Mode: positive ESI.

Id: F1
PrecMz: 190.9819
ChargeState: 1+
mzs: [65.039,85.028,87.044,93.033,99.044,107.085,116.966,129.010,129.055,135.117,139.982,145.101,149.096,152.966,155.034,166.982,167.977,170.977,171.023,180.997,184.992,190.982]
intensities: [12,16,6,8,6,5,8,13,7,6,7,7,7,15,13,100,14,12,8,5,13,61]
Likely metal adduct ion. (p = 0.50). RT 68 s.

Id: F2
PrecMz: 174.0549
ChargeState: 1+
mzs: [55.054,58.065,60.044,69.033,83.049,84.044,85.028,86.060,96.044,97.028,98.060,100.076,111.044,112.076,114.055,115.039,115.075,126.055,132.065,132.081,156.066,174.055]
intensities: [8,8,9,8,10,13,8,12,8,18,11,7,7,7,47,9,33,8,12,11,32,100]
Best ion formula, uncertain: C10H8NO2+. The call may need more than this one scan. RT 73 s.

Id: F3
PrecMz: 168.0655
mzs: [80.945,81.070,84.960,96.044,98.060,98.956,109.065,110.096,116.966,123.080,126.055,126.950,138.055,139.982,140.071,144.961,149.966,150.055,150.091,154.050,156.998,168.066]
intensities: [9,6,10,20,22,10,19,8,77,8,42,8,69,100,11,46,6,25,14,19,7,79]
Composition C8H10NO3+; not identified further. May be an in-source fragment. RT 91 s.

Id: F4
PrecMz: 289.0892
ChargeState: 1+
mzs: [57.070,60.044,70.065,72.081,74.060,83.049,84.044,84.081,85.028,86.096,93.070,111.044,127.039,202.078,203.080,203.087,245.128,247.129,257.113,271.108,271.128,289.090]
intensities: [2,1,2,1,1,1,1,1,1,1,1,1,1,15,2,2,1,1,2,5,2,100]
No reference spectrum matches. No confident formula. Small ions: 127.039 C6H7O3+, 111.044 C6H7O2+, 93.070 C7H9+, 86.096 C5H12N+, 85.028 C4H5O2+, 84.081 C5H10N+, 84.044 C4H6NO+, 83.049 C5H7O+, 74.060 C3H8NO+, 72.081 C4H10N+, 70.065 C4H8N+, 60.044 C2H6NO+, 57.070 C4H9+. RT 96 s.

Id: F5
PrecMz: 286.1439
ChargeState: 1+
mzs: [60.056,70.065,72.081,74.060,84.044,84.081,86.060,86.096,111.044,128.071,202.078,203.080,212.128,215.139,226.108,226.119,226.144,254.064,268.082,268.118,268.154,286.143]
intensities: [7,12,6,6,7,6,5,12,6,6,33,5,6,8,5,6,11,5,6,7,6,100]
Likely formula C17H19NO3 ([M+H]+, ion C17H20NO3+). (p = 0.78). RT 100 s.
Peak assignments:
286.143 C17H20NO3+ precursor
128.071 C6H10NO2+
111.044 C6H7O2+
86.096 C5H12N+
86.060 C4H8NO+
84.081 C5H10N+
84.044 C4H6NO+
74.060 C3H8NO+
72.081 C4H10N+
70.065 C4H8N+

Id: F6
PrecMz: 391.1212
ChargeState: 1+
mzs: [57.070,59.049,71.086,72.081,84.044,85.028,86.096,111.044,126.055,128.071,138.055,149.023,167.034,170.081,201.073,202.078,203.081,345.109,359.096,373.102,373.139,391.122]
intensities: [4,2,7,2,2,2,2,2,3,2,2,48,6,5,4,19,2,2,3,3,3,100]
Likely formula C14H24O11 ([M+Na]+, ion C14H24NaO11+). Class: Organooxygen compounds. Another ion of the same compound would help confirm this. (p = 0.89). RT 103 s.
Peak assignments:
391.122 C14H24NaO11+ precursor
359.096 C13H20NaO10+
201.073 C7H14NaO5+
167.034 C8H7O4+
149.023 C8H5O3+
111.044 C6H7O2+
71.086 C5H11+
59.049 C3H7O+
57.070 C4H9+

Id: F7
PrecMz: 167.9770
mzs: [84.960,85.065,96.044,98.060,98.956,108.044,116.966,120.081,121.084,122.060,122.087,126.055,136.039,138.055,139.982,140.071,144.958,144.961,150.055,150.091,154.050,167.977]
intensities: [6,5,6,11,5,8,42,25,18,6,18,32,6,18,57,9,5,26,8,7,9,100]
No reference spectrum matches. No confident formula. Precursor loses CO to 139.982. RT 104 s.

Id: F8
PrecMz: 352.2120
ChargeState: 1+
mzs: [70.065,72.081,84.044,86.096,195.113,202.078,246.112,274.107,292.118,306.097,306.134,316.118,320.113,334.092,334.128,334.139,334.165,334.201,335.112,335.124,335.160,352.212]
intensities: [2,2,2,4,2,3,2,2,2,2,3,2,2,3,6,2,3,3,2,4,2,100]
Best ion formula, uncertain: C19H30NO5+. Another ion of the same compound would help confirm this. RT 171 s.

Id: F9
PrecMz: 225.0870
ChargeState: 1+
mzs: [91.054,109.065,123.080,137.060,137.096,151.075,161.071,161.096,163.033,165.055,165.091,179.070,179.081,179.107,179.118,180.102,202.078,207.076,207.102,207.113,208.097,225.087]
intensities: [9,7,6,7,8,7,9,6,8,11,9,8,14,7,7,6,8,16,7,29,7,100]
Best ion formula, uncertain: C10H13N2O4+. (p = 0.72). RT 172 s.
Peak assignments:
225.087 C10H13N2O4+ precursor
207.076 C10H11N2O3+
179.081 C9H11N2O2+
165.055 C9H9O3+
161.071 C9H9N2O+
151.075 C9H11O2+
137.096 C9H13O+
137.060 C8H9O2+
109.065 C7H9O+
91.054 C7H7+

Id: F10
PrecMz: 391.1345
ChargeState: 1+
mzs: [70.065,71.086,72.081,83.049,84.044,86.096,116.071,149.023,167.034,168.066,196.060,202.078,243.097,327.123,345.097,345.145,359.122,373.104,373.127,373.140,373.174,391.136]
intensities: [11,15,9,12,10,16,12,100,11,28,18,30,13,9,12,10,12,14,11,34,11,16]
Best ion formula, uncertain: C15H23N2O10+. This scan alone may not settle the call. (p = 0.71). RT 173 s.
Peak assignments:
391.136 C15H23N2O10+ precursor
243.097 C10H15N2O5+
196.060 C9H10NO4+
168.066 C8H10NO3+
167.034 C8H7O4+
149.023 C8H5O3+
116.071 C5H10NO2+
86.096 C5H12N+
84.044 C4H6NO+
83.049 C5H7O+
72.081 C4H10N+
71.086 C5H11+
70.065 C4H8N+

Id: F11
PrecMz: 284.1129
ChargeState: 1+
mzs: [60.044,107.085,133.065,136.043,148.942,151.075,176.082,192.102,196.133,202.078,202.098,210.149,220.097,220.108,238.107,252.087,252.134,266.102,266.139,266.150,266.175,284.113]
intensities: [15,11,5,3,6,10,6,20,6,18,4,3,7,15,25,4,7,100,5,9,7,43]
Likely formula C13H17NO6 ([M+H]+, ion C13H18NO6+). (p = 0.84). RT 175 s.
Peak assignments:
284.113 C13H18NO6+ precursor
266.102 C13H16NO5+
252.087 C12H14NO5+
238.107 C12H16NO4+
220.097 C12H14NO3+
196.133 C11H18NO2+
192.102 C11H14NO2+
151.075 C9H11O2+
133.065 C9H9O+
107.085 C8H11+
60.044 C2H6NO+

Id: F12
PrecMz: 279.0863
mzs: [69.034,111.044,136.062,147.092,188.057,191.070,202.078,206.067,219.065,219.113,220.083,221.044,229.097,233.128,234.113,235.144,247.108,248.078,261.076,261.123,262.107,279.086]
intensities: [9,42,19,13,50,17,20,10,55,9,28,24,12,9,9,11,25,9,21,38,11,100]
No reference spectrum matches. No confident formula. Precursor loses H2O to 261.076, C2H4O2 to 219.065. Small ions: 147.092 C9H11N2+, 136.062 C5H6N5+, 111.044 C6H7O2+, 69.034 C4H5O+. RT 179 s.

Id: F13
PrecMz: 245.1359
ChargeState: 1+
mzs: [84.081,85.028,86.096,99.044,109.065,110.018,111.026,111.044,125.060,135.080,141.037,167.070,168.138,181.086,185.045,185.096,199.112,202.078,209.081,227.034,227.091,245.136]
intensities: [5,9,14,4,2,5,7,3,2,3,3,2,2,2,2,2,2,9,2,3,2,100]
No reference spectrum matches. No confident formula. Small ions: 168.138 C10H18NO+, 86.096 C5H12N+, 84.081 C5H10N+. RT 180 s.

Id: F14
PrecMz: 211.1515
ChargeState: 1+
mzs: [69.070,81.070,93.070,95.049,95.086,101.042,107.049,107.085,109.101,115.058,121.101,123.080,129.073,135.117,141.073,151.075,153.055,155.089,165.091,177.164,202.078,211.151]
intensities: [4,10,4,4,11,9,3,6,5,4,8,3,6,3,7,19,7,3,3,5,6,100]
Best ion formula, uncertain: C13H23S+. (p = 0.79). RT 186 s.
Peak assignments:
211.151 C13H23S+ precursor
177.164 C13H21+
155.089 C9H15S+
141.073 C8H13S+
135.117 C10H15+
129.073 C7H13S+
115.058 C6H11S+
109.101 C8H13+
107.085 C8H11+
101.042 C5H9S+
95.086 C7H11+
93.070 C7H9+
81.070 C6H9+
69.070 C5H9+

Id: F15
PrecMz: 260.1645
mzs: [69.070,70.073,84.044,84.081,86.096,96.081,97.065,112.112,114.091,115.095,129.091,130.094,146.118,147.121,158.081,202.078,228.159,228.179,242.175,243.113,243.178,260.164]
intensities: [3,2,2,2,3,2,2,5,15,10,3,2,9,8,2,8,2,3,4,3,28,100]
Composition C16H22NO2+; not identified further. This scan alone may not settle the call. RT 187 s.

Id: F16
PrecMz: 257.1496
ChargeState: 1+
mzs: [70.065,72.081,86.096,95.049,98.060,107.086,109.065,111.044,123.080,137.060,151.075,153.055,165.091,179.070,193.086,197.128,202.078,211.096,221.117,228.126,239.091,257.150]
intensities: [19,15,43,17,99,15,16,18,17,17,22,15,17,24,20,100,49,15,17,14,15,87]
Best ion formula, uncertain: C12H21N2O4+. Another ion of the same compound would help confirm this. (p = 0.89). RT 193 s.
Peak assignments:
257.150 C12H21N2O4+ precursor
211.096 C11H15O4+
197.128 C10H17N2O2+
193.086 C11H13O3+
179.070 C10H11O3+
165.091 C10H13O2+
153.055 C8H9O3+
151.075 C9H11O2+
137.060 C8H9O2+
111.044 C6H7O2+
109.065 C7H9O+
107.086 C8H11+
98.060 C5H8NO+
95.049 C6H7O+
86.096 C5H12N+
72.081 C4H10N+
70.065 C4H8N+

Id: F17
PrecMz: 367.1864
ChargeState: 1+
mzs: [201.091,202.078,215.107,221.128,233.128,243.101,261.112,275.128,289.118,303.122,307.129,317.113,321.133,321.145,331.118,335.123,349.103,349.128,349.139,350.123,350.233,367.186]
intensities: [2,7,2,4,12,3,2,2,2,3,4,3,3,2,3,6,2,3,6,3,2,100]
Probably not a sample metabolite as such: calcium adduct ion, CaC12H31N4O6+. (p = 0.62). RT 206 s.

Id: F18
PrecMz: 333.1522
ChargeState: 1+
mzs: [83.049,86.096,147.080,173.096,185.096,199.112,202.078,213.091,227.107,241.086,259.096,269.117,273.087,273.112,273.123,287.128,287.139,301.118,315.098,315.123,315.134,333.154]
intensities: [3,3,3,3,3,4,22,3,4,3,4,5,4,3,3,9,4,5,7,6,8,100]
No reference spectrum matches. No confident formula. Small ions: 86.096 C5H12N+, 83.049 C5H7O+. RT 208 s.

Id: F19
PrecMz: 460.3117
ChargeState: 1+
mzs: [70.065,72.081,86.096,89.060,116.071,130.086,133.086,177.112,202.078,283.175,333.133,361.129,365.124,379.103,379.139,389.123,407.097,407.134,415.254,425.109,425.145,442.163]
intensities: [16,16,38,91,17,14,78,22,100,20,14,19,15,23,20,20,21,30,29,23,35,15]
Best ion formula, uncertain: C20H46NO10+. This scan alone may not settle the call. RT 208 s.

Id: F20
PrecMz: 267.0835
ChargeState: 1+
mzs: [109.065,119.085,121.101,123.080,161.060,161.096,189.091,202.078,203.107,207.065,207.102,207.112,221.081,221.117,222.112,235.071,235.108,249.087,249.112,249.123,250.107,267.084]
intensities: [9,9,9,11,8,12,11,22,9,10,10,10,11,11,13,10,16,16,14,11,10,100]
Best ion formula, uncertain: C11H16NaO6+. Another ion of the same compound would help confirm this. RT 218 s.

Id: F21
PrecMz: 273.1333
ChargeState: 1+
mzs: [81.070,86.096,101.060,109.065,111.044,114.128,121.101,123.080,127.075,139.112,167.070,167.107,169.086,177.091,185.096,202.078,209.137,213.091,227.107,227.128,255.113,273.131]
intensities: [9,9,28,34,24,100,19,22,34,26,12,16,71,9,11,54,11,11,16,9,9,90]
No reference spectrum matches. No confident formula. Precursor loses C6H10O4 to 127.075. Small ions: 169.086 C9H13O3+, 167.107 C10H15O2+, 167.070 C9H11O3+, 139.112 C9H15O+, 127.075 C7H11O2+, 114.128 C7H16N+, 111.044 C6H7O2+, 109.065 C7H9O+, 101.060 C5H9O2+, 86.096 C5H12N+, 81.070 C6H9+. RT 221 s.

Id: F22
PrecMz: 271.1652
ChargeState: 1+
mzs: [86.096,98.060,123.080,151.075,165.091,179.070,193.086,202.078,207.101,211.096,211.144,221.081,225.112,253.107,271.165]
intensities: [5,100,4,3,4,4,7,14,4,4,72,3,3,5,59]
Best ion formula, uncertain: C13H23N2O4+. Class: Carboxylic acids and derivatives. (p = 0.82). RT 240 s.
Peak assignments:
271.165 C13H23N2O4+ precursor
211.144 C11H19N2O2+
207.101 C12H15O3+
193.086 C11H13O3+
165.091 C10H13O2+
98.060 C5H8NO+
86.096 C5H12N+

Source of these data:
Source given for the study: environmental samples
This injection: method: laboratory 19; extract: PPL solid-phase extraction; material: algae extract 5% in marine DOM
Title: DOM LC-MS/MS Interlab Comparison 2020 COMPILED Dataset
